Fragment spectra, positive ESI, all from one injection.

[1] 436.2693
95.086 129 C7H11+
107.086 114 C8H11+
121.102 178
133.102 80
145.102 96
147.117 125 C11H15+
159.117 116
173.134 86 C13H17+
281.225 119
299.165 84
309.223 209 C22H29O+
327.232 522
337.216 121 C23H29O2+ (CH9NO4 lost)
355.227 999 C23H31O3+ (CH7NO3 lost)
373.238 490 C23H33O4+ (CH5NO2 lost)
383.223 115 C24H31O4+ (2 H2O + NH3 lost)
401.233 954 C24H33O5+ (H2O + NH3 lost)
419.250 157
Identity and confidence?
[M+NH4]+ of C24H34O6; a weak lead is CC(C)C1=CC23CCC4C(C)(C(=O)O)CCCC4(C)C2CC1C(C(=O)O)C3C(=O)O or something close to it. Elutes at 570 s.
Ranked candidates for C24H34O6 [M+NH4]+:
- CC(C)C1=CC23CCC4C(C)(C(=O)O)CCCC4(C)C2CC1C(C(=O)O)C3C(=O)O, p=36%
- CC(C)C1=CC23CCC4C(C)(C(=O)O)CCCC4(C)C2CC1C(OC=O)C3C(=O)O, p=6%
- CC(C)C12C=C3C(CC4C(C)(C(=O)O)CCCC4(C)C3CC1)C(C(=O)O)C2C(=O)O, p=4%
- not listed, p=54%

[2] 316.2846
81.070 742 C6H9+
83.086 541 C6H11+
93.070 257 C7H9+
95.086 854 C7H11+
97.102 455 C7H13+
109.102 606 C8H13+
119.086 281 C9H11+
121.101 286
123.117 312 C9H15+
133.101 358
159.021 999
161.132 264 C12H17+
229.099 787
245.226 415
263.236 400
281.155 268
299.161 293
316.285 443 precursor
Identity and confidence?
Composition C18H38NO3+; not identified further. Elutes at 572 s.

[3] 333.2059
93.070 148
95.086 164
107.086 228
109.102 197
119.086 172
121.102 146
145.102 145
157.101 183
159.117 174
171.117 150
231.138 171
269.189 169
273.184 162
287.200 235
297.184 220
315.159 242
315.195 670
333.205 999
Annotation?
By mass alone: 157.101 C12H13+, 119.086 C9H11+, 109.102 C8H13+, 107.086 C8H11+, 95.086 C7H11+, 93.070 C7H9+. Elutes at 577 s.

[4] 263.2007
81.071 324 C6H9+
93.070 304 C7H9+
95.086 447 C7H11+
107.086 437 C8H11+
109.102 343 C8H13+
119.086 386 C9H11+
121.102 367
133.101 350
135.117 413 C10H15+
147.117 372 C11H15+
149.133 283 C11H17+
175.058 635
203.143 412 C14H19O+ (C3H8O lost)
205.122 326 C13H17O2+ (C4H10 lost)
221.153 339 C14H21O2+ (C3H6 lost)
245.155 345
245.190 379 C17H25O+ (H2O lost)
263.201 999 precursor
Which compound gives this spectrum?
Composition C17H27O2+; not identified further. Elutes at 579 s.

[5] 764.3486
101.024 143 C4H5O3+
105.070 20
113.060 999 C6H9O2+
133.065 50 C9H9O+
135.080 137 C9H11O+
159.066 94 C7H11O4+
161.097 21
173.096 473 C12H13O+
175.060 60 C7H11O5+
184.073 22
191.106 66 C12H15O2+
209.117 48 C12H17O3+
233.101 22
291.122 42
305.154 56 C21H21O2+
309.133 24
349.165 28
729.308 62
What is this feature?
Likely formula C38H50O15 ([M+NH4]+, ion C38H54NO15+). Elutes at 580 s.

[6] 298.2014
81.070 53 C6H9+
95.086 58 C7H11+
105.070 46 C8H9+
119.086 43 C9H11+
137.096 999 C9H13O+
141.055 80 C7H9O3+
163.039 124 C9H7O3+
175.076 63
179.107 249 C11H15O2+
197.117 52 C11H17O3+
231.139 70 C15H19O2+ (CH9NO2 lost)
235.110 89
235.170 50 C15H23O2+ (CH5NO2 lost)
239.237 208
253.122 139
263.165 66 C16H23O3+ (H2O + NH3 lost)
263.201 46
281.176 45 C16H25O4+ (NH3 lost)
Which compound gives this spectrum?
Likely formula C16H24O4 ([M+NH4]+, ion C16H28NO4+). Elutes at 587 s.

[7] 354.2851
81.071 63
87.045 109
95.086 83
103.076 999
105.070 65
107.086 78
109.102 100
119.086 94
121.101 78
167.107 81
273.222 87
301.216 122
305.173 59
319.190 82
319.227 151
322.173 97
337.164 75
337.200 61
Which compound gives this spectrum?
By mass alone: 119.086 C9H11+, 109.102 C8H13+, 107.086 C8H11+, 105.070 C8H9+, 103.076 C5H11O2+, 95.086 C7H11+, 87.045 C4H7O2+, 81.071 C6H9+. Elutes at 592 s.

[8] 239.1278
81.070 203 C6H9+
83.086 142 C6H11+
95.086 216 C7H11+
107.086 177 C8H11+
109.102 213 C8H13+
119.086 180 C9H11+
121.101 212
123.081 239
133.101 160
137.060 259 C8H9O2+
147.117 199 C11H15+ (C2H4O4 lost)
161.133 204 C12H17+ (CH2O4 lost)
165.127 150 C11H17O+ (C2H2O3 lost)
179.086 298
193.122 884 C12H17O2+ (CH2O2 lost)
197.133 149
207.138 148
221.117 999
What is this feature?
Likely formula C13H18O4 ([M+H]+, ion C13H19O4+). A better scan would help confirm this. Elutes at 594 s.

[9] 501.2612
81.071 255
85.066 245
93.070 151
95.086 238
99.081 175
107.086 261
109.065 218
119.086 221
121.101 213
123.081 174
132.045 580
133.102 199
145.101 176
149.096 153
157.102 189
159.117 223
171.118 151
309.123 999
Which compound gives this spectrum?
By mass alone: 171.118 C13H15+, 157.102 C12H13+, 149.096 C10H13O+, 119.086 C9H11+, 109.065 C7H9O+, 107.086 C8H11+, 99.081 C6H11O+, 95.086 C7H11+, 93.070 C7H9+, 85.066 C5H9O+, 81.071 C6H9+. Elutes at 595 s.

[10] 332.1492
81.071 115 C6H9+
88.076 151 C4H10NO+
95.086 102 C7H11+
105.034 128 C7H5O+
107.086 67 C8H11+
109.101 58 C8H13+
118.087 53 C5H12NO2+
122.082 107 C4H12NO3+
123.117 116 C9H15+
139.112 54 C9H15O+
149.060 999 C9H9O2+
177.164 100
195.175 133
255.196 68
284.295 607
297.185 94
314.181 50
315.196 101
Best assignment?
Likely formula C18H21NO5 ([M+H]+, ion C18H22NO5+). Elutes at 597 s.

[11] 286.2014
81.070 185 C6H9+
85.065 137 C5H9O+
87.068 999
93.070 118 C7H9+
95.086 244 C7H11+
107.086 203 C8H11+
109.102 188 C8H13+
119.086 125 C9H11+
121.102 122
133.101 149
153.091 443 C9H13O2+
161.133 135 C12H17+
166.123 259 C10H16NO+
213.112 922 C11H17O4+ (C4H11N lost)
215.180 167
233.191 140
251.201 777
269.211 323
What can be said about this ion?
Best ion formula, uncertain: C15H28NO4+. Elutes at 604 s.

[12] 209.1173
81.071 108 C6H9+
93.070 165 C7H9+
95.086 128 C7H11+
107.086 144 C8H11+
109.102 116 C8H13+
111.045 111 C6H7O2+ (C6H10O lost)
121.102 178
133.102 101
135.081 89 C9H11O+ (C3H6O2 lost)
135.116 174 C10H15+ (C2H2O3 lost)
149.096 999 C10H13O+ (C2H4O2 lost)
149.133 114
151.112 90 C10H15O+ (C2H2O2 lost)
153.055 130 C8H9O3+ (C4H8 lost)
163.111 178 C11H15O+ (CH2O2 lost)
181.101 296
191.107 201 C12H15O2+ (H2O lost)
209.118 468 precursor
Annotation?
Composition C12H17O3+; not identified further. A better scan would help confirm this. Elutes at 605 s.

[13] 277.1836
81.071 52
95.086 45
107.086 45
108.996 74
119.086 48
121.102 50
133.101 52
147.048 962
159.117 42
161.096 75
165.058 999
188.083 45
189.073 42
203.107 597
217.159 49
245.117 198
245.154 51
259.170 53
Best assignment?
Unassigned. Elutes at 606 s.

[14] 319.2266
81.071 147 C6H9+
93.070 103 C7H9+
95.086 150 C7H11+
105.070 136 C8H9+
107.086 260 C8H11+
109.102 186 C8H13+
119.086 170 C9H11+
121.102 107
133.101 114
145.102 122
147.117 143 C11H15+
159.117 122
173.132 234 C13H17+
185.133 102 C14H17+
262.144 330
263.147 999
301.217 305 C20H29O2+ (H2O lost)
319.225 474 precursor
What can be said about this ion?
Likely formula C20H30O3 ([M+H]+, ion C20H31O3+). Elutes at 623 s.

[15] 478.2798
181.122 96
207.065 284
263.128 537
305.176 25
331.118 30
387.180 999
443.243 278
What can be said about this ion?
Formula candidates: C26H40NO7+ (65% of fragment height). Under C26H40NO7+: peaks explained: 443.243 C26H35O6+, 263.128 C15H19O4+, 207.065 C11H11O4+, 181.122 C11H17O2+. Elutes at 628 s.

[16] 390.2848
81.070 252 C6H9+
95.086 310 C7H11+
101.060 488 C5H9O2+
111.044 628 C6H7O2+
121.101 275
129.055 500 C6H9O3+
135.117 293 C10H15+
147.065 405 C6H11O4+
167.056 354 C5H11O6+
177.165 255 C13H21+
195.175 235 C13H23O+
219.174 482
223.064 561
224.065 821
225.043 748
226.044 999
299.061 257
300.062 939
Annotation?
Best ion formula, uncertain: C20H40NO6+. This ion alone may not settle the call. Elutes at 628 s.

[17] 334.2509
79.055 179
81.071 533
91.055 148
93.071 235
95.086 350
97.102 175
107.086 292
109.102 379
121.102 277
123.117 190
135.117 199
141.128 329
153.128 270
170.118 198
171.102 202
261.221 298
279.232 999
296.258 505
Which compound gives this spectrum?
By mass alone: 170.118 C9H16NO2+, 153.128 C10H17O+, 141.128 C9H17O+, 135.117 C10H15+, 123.117 C9H15+, 109.102 C8H13+, 107.086 C8H11+, 97.102 C7H13+, 95.086 C7H11+, 93.071 C7H9+, 91.055 C7H7+, 81.071 C6H9+, 79.055 C6H7+. Elutes at 628 s.

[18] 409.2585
81.071 40
95.086 60 C7H11+
107.086 45 C8H11+
109.102 68 C8H13+
123.117 42 C9H15+
149.024 42 C8H5O3+
153.055 67 C8H9O3+
181.050 100 C9H9O4+
191.107 75 C12H15O2+
209.117 589 C12H17O3+
219.102 41 C13H15O3+
237.112 999 C13H17O4+
251.046 100
252.050 80
293.175 199 C17H25O4+
322.130 81
392.207 128
409.254 179
What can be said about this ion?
Likely formula C23H36O6 ([M+H]+, ion C23H37O6+). Elutes at 630 s.

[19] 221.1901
81.071 87 C6H9+
95.086 82 C7H11+
107.086 82 C8H11+
109.102 97 C8H13+
119.086 65 C9H11+
123.081 99
133.102 115
137.097 96 C9H13O+ (C6H12 lost)
147.117 62 C11H15+ (C4H10O lost)
151.112 103 C10H15O+ (C5H10 lost)
161.096 134
161.133 65 C12H17+ (C3H8O lost)
165.055 84
165.128 93 C11H17O+ (C4H8 lost)
175.112 68
179.106 64
203.180 78 C15H23+ (H2O lost)
221.190 999 precursor
Best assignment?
Likely formula C15H24O ([M+H]+, ion C15H25O+). Elutes at 643 s.

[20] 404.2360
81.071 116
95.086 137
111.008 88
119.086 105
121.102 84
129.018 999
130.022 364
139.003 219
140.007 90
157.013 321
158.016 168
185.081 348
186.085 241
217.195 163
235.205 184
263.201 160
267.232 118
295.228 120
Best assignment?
By mass alone: 129.018 C5H5O4+, 119.086 C9H11+, 111.008 C5H3O3+, 95.086 C7H11+, 81.071 C6H9+. Elutes at 648 s.

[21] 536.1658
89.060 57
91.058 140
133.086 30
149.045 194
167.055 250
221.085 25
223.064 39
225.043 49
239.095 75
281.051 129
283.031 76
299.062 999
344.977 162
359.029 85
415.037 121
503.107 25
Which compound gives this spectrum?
By mass alone: 149.045 C5H9O5+, 89.060 C4H9O2+. Elutes at 697 s.

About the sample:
Source given for the study: environmental samples
Instrument: Q Exactive
Sample: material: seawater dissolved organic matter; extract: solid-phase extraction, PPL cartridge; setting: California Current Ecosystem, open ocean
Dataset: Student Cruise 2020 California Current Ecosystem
Keywords: DOM, Ocean, CCE
